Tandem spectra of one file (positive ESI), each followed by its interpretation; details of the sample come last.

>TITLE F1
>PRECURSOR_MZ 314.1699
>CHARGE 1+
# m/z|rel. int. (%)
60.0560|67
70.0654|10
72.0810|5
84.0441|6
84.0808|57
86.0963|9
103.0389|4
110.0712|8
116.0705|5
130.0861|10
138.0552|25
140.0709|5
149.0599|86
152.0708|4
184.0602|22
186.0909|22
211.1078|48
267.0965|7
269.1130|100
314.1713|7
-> Neutral losses: C2H7N to 269.1130. By mass alone: 140.0709 C7H10NO2+, 138.0552 C7H8NO2+, 130.0861 C6H12NO2+, 110.0712 C5H8N3+, 86.0963 C5H12N+, 84.0808 C5H10N+, 84.0441 C4H6NO+, 72.0810 C4H10N+, 70.0654 C4H8N+. Possible markers: 84.0808 (lysine or pipecolate immonium). tR 0.5 min.

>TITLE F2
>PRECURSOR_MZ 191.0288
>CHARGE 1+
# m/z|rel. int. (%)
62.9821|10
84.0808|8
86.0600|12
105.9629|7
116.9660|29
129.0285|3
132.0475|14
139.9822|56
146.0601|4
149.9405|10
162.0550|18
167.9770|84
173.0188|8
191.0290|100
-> Unknown. tR 0.7 min.

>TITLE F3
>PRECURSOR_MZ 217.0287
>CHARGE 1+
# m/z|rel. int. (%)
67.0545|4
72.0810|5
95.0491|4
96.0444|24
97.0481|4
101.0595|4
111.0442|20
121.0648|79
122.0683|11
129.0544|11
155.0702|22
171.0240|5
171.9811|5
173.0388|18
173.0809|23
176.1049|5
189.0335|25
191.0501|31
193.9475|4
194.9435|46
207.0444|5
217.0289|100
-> Neutral losses: CO to 189.0335, CO2 to 173.0388. By mass alone: 129.0544 C6H9O3+, 111.0442 C6H7O2+, 101.0595 C5H9O2+, 96.0444 C5H6NO+, 95.0491 C6H7O+, 67.0545 C5H7+. tR 0.8 min.

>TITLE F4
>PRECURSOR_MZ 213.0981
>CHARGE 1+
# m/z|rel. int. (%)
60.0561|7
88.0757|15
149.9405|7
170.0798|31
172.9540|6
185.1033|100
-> [M+H]+ of C8H12N4O3; best candidate, uncertain: CN(C=O)c1c(N)n(C)c(=O)n(C)c1=O. (p = 0.69). tR 0.6 min.
Peak assignments: 88.0757: C4H10NO+; 170.0798: C6H10N4O2+•; 185.1033: C7H13N4O2+ (CO lost)
Ranked candidates for C8H12N4O3 [M+H]+: CN(C=O)c1c(N)n(C)c(=O)n(C)c1=O 69%; something else 31%

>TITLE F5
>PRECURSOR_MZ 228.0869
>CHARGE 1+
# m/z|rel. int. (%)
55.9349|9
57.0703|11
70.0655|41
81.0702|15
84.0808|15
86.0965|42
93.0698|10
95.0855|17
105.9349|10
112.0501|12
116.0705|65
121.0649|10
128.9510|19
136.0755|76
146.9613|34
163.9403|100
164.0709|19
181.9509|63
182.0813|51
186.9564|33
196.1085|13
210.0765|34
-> Ion formula probably C10H14NO5+. (p = 0.59). tR 0.9 min.
Peak assignments: 57.0703: C4H9+; 70.0655: C4H8N+; 81.0702: C6H9+; 84.0808: C5H10N+; 93.0698: C7H9+; 95.0855: C7H11+; 116.0705: C5H10NO2+; 121.0649: C8H9O+; 136.0755: C8H10NO+ (C2H4O4 lost); 164.0709: C9H10NO2+ (CH2O2 + H2O lost); 182.0813: C9H12NO3+ (CH2O2 lost); 210.0765: C10H12NO4+ (H2O lost)

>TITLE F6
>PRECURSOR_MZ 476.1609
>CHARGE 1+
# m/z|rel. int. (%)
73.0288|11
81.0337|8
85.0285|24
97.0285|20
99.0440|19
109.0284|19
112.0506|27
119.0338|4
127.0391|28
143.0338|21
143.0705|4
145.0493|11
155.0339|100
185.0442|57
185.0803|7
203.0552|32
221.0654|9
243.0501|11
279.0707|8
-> By mass alone: 155.0339 C7H7O4+, 145.0493 C6H9O4+, 143.0338 C6H7O4+, 127.0391 C6H7O3+, 112.0506 C4H6N3O+, 109.0284 C6H5O2+, 99.0440 C5H7O2+, 97.0285 C5H5O2+, 85.0285 C4H5O2+, 81.0337 C5H5O+, 73.0288 C3H5O2+. tR 0.4 min.

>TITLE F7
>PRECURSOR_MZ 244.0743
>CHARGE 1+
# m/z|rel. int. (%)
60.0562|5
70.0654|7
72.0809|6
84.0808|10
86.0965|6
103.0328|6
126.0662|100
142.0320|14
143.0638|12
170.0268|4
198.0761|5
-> Ion formula probably C9H14N3O3S+. (p = 0.58). tR 0.5 min.
Peak assignments: 70.0654: C4H8N+; 72.0809: C4H10N+; 84.0808: C5H10N+; 86.0965: C5H12N+; 103.0328: C3H7N2S+; 126.0662: C5H8N3O+; 142.0320: C6H8NOS+; 143.0638: C6H11N2S+; 170.0268: C7H8NO2S+ (C2H6N2O lost)
Ranked candidates for C9H13N3O3S [M+H]+: Cc1cn(C2CSC(CO)O2)c(=O)nc1N 38%; something else 62%

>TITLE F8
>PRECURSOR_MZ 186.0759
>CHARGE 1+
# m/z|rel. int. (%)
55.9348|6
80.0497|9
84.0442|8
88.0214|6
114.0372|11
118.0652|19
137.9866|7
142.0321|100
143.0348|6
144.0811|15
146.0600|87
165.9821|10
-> Ion formula probably C8H12NO4+. Much of the strong signal is not assigned to this ion. tR 0.9 min.

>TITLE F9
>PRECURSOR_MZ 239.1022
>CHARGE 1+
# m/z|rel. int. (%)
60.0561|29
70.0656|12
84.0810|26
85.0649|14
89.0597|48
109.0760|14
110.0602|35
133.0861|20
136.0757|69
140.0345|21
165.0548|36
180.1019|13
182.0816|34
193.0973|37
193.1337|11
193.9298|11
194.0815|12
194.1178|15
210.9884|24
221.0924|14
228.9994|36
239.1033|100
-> [M+H]+ of C11H14N2O4; a weak lead is Gly-Tyr, NCC(=O)NC(Cc1ccc(O)cc1)C(=O)O or something close to it. (p = 0.63). tR 0.4 min.
Peak assignments: 70.0656: C4H8N+; 84.0810: C5H10N+; 85.0649: C5H9O+; 89.0597: C4H9O2+; 109.0760: C6H9N2+; 110.0602: C6H8NO+; 136.0757: C8H10NO+; 140.0345: C6H6NO3+ (C5H9NO lost); 165.0548: C9H9O3+ (C2H6N2O lost); 180.1019: C10H14NO2+ (CHNO2 lost); 182.0816: C9H12NO3+ (C2H3NO lost); 193.0973: C10H13N2O2+ (CH2O2 lost); 194.0815: C10H12NO3+ (CH3NO lost); 221.0924: C11H13N2O3+ (H2O lost); 239.1033: precursor
Ranked candidates for C11H14N2O4 [M+H]+: Gly-Tyr, NCC(=O)NC(Cc1ccc(O)cc1)C(=O)O 63%; something else 37%

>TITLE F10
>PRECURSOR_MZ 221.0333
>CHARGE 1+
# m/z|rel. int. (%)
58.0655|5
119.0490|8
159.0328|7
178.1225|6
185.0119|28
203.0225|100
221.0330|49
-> Reads as metal adduct ion. (p = 0.81). tR 0.7 min.

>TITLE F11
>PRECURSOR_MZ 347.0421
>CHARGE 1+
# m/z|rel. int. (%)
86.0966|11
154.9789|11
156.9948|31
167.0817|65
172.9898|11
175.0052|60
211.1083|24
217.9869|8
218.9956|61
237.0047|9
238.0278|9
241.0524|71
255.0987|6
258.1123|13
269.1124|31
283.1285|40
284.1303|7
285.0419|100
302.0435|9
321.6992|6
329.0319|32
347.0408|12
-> Neutral losses: H2O to 329.0319. By mass alone: 86.0966 C5H12N+. tR 0.8 min.

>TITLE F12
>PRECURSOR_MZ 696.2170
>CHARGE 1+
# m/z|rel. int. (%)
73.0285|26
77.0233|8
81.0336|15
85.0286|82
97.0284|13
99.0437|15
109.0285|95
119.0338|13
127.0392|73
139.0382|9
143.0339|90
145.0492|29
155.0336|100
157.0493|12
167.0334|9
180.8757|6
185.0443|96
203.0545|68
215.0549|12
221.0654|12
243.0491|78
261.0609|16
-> By mass alone: 143.0339 C6H7O4+, 127.0392 C6H7O3+, 119.0338 C4H7O4+, 109.0285 C6H5O2+, 99.0437 C5H7O2+, 97.0284 C5H5O2+, 85.0286 C4H5O2+, 81.0336 C5H5O+, 77.0233 C2H5O3+, 73.0285 C3H5O2+. tR 0.4 min.

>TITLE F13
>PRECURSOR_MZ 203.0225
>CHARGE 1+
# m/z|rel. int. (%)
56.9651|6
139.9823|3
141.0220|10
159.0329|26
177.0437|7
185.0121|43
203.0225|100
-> Reads as calcium adduct ion (CaC6H11O5+). (p = 0.80). tR 0.7 min.

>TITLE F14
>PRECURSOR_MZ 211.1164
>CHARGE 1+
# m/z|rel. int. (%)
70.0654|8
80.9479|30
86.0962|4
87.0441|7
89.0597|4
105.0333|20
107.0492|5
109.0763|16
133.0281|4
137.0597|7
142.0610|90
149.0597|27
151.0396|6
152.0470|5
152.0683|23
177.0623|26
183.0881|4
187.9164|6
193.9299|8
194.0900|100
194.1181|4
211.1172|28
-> Ion formula probably C7H16N4NaO2+. (p = 0.68). tR 0.9 min.
Peak assignments: 70.0654: C4H8N+; 86.0962: C5H12N+; 87.0441: C4H7O2+; 109.0763: C6H9N2+; 142.0610: C5H8N3O2+ (C2H8NNa lost); 152.0683: C6H11NNaO2+ (CH5N3 lost); 194.0900: C7H13N3NaO2+ (NH3 lost); 211.1172: precursor

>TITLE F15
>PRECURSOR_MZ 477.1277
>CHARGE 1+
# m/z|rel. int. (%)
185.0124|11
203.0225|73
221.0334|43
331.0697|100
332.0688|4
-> Reads as metal adduct ion. (p = 0.73). tR 0.8 min.

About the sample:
Organism or sample type: Homo sapiens
MS platform: Q Exactive
Study design: Human stool samples were stored either dry or in buffer to optimise fecal metabolomics sample handling. Paired samples from the same specimens were compared between the two storage conditions, alongside blanks, washes and standard mixes.
Treatment: stored in buffer
Material: stool
Method: C18 RP UHPLC positive, Q Exactive
Data set: Neurogerm Core buffer-stored samples.
Tags: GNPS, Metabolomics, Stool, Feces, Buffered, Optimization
